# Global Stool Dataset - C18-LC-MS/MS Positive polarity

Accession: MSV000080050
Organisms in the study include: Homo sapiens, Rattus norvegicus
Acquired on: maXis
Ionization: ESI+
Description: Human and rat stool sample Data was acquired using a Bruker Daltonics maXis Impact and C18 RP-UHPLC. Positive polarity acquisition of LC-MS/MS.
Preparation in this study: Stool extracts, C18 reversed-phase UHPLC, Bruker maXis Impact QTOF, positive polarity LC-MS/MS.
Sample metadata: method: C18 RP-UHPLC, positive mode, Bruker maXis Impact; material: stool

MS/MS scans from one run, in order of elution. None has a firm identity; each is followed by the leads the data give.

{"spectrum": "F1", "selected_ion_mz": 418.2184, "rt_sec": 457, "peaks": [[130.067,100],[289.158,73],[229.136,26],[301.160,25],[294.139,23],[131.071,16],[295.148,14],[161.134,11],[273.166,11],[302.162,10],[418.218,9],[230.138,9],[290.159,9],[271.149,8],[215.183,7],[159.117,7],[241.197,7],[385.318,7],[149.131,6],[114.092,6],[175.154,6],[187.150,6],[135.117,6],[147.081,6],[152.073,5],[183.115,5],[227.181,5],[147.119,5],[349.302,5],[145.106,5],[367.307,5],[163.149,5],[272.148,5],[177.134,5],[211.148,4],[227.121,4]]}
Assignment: Fragments with one fitting formula: 159.117 C12H15+, 135.117 C10H15+, 114.092 C6H12NO+. Formula: undetermined. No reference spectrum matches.

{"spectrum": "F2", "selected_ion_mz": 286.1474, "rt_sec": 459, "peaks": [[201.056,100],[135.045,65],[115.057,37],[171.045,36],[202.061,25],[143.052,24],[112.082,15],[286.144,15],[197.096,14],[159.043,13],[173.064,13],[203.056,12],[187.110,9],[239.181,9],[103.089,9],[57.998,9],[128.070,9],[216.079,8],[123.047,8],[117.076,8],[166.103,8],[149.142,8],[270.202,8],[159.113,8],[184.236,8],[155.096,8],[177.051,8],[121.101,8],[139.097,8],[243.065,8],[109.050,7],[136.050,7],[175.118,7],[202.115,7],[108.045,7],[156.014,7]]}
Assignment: Fragments with one fitting formula: 121.101 C9H13+, 108.045 C6H6NO+. Tentative formulas, best first: C14H24NO3S+, score 0.33. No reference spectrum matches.

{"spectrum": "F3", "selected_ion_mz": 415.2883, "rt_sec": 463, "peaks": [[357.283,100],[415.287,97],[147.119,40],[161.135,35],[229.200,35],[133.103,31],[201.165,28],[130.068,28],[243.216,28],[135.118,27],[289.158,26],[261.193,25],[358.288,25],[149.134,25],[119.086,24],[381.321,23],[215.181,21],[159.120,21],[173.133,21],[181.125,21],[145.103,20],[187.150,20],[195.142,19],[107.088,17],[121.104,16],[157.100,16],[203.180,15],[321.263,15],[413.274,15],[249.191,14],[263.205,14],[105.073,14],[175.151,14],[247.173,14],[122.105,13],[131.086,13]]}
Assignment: Fragments with one fitting formula: 173.133 C13H17+, 131.086 C10H11+, 119.086 C9H11+. Formula: undetermined. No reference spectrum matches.

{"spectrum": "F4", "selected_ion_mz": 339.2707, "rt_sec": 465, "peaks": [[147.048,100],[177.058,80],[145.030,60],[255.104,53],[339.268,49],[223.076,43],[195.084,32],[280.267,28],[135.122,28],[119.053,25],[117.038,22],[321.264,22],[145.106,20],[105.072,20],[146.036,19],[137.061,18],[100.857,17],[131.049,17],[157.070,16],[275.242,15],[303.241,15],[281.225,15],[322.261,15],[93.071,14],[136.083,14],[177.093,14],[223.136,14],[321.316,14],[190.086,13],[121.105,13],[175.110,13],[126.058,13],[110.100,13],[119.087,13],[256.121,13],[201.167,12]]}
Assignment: Tentative composition C24H35O+. A better scan would help confirm this. Much of the strong signal is not assigned to this ion.

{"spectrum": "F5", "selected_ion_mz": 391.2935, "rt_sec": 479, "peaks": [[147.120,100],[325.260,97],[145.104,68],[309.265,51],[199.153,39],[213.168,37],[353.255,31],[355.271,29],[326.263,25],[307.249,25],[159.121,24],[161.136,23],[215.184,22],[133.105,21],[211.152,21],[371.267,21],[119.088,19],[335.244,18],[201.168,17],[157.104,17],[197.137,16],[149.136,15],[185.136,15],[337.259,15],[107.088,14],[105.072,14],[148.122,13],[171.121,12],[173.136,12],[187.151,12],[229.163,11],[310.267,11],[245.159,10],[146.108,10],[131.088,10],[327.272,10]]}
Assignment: Losses from the precursor: 2 H2O to 355.271, 3 H2O to 337.259. Formula: undetermined. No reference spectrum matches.

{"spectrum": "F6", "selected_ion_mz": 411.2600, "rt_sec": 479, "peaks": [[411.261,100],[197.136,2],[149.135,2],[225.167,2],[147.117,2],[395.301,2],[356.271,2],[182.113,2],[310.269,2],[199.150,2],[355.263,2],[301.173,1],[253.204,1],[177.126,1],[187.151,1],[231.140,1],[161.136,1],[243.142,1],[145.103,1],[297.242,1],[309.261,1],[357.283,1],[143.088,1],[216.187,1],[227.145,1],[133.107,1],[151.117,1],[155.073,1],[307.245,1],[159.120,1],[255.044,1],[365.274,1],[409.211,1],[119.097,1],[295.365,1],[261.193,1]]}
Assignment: Tentative composition C20H35N4O5+. The call may need more than this one scan.

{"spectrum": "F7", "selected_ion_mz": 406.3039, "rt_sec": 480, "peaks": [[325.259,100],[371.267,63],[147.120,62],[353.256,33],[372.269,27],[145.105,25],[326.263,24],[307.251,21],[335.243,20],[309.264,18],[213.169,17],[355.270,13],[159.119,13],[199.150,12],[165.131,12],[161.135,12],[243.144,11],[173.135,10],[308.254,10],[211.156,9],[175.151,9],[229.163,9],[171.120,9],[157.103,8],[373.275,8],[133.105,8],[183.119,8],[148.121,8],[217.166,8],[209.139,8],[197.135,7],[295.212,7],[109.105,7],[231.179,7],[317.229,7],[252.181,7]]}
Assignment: Losses from the precursor: H2O + NH3 to 371.267. Formula: undetermined. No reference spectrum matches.

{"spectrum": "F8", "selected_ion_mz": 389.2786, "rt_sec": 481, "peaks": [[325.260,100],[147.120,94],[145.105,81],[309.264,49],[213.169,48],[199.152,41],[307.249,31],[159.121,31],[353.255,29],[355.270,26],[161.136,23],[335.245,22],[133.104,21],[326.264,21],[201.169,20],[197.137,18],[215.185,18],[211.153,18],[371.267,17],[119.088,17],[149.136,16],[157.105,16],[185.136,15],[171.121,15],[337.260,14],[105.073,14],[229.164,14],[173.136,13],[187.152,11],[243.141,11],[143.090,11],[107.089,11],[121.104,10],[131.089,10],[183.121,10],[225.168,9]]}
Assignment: Losses from the precursor: H2O to 371.267, 2 H2O to 353.255, 3 H2O to 335.245, CH2O2 + H2O to 325.260. Formula: undetermined. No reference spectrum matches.

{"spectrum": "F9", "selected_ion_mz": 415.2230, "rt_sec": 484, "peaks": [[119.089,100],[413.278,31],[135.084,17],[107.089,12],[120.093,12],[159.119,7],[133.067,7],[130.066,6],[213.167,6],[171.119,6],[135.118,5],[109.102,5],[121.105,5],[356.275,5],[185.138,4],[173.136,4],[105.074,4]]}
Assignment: Tentative composition C23H31N2O5+. The call may need more than this one scan. Much of the strong signal is not assigned to this ion.

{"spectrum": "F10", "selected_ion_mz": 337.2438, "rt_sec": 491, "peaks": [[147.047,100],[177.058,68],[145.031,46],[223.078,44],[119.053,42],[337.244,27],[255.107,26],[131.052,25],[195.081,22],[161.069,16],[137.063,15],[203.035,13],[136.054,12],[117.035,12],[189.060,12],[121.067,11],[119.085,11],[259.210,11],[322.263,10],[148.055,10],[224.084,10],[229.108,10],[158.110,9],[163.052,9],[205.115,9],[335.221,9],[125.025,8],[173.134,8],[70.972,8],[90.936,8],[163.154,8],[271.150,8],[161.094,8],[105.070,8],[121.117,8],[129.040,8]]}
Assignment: Fragments with one fitting formula: 163.154 C6H19N4O+, 119.085 C9H11+, 105.070 C8H9+. Formula: undetermined. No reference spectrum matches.

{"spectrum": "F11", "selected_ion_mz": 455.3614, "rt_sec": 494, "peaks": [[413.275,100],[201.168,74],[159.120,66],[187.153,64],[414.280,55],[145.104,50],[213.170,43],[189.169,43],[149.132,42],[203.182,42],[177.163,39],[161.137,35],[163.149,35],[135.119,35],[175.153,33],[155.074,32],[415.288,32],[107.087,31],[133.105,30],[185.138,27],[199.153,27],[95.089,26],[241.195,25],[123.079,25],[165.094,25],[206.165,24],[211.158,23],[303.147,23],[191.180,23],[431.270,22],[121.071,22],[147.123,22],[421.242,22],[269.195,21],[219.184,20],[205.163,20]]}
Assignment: Fragments with one fitting formula: 149.132 C11H17+, 147.123 C5H15N4O+. Formula: undetermined. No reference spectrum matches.

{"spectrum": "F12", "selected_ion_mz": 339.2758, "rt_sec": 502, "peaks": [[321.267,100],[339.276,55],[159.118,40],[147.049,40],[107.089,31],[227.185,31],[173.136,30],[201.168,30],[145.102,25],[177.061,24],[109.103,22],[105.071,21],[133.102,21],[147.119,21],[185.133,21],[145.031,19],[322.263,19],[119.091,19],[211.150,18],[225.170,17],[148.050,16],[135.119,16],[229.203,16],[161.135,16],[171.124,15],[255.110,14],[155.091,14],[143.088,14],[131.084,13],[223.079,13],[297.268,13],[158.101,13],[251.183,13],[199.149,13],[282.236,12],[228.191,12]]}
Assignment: Fragments with one fitting formula: 145.102 C11H13+, 133.102 C10H13+. Formula: undetermined. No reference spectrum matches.

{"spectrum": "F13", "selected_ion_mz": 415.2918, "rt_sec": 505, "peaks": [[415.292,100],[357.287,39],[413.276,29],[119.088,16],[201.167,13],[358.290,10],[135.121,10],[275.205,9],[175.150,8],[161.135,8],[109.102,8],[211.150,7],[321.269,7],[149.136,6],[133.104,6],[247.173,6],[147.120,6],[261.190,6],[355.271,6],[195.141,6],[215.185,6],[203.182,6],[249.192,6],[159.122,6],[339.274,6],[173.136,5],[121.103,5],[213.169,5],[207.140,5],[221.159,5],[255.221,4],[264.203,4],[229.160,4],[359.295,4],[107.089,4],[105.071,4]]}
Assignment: Losses from the precursor: C2H4O2 to 355.271. Fragments with one fitting formula: 159.122 C6H15N4O+, 109.102 C8H13+. Formula: undetermined. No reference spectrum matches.

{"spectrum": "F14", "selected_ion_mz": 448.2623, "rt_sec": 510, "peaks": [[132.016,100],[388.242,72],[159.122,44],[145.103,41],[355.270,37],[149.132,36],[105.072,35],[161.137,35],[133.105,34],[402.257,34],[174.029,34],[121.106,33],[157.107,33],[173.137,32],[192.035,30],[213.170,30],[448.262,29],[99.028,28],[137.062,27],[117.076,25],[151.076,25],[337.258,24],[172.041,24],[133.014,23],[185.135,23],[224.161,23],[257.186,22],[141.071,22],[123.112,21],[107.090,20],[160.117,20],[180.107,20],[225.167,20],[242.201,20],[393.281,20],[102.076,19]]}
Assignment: Losses from the precursor: CH2O2 to 402.257, C2H4O2 to 388.242. Fragments with one fitting formula: 159.122 C6H15N4O+, 149.132 C11H17+, 141.071 C11H9+. Formula: undetermined. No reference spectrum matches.

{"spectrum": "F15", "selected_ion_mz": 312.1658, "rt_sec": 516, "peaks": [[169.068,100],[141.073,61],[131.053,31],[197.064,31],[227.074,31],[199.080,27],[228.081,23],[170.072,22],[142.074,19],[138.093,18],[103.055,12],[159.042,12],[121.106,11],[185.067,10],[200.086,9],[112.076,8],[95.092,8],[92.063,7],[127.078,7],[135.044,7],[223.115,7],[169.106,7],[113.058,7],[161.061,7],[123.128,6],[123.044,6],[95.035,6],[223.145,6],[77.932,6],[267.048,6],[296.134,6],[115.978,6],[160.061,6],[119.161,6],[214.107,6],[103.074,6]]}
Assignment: Tentative composition C16H26NO3S+. (p = 0.63).
Peak formulas, by exact mass: 112.076 C6H10NO+; 123.044 C7H7O2+; 131.053 C6H11OS+; 135.044 C8H7O2+; 141.073 C8H13S+; 161.061 C10H9O2+; 169.068 C9H13OS+; 169.106 C10H17S+; 197.064 C10H13O2S+; 199.080 C10H15O2S+; 223.115 C13H19OS+ loss of C3H7NO2; 227.074 C11H15O3S+ loss of C5H11N
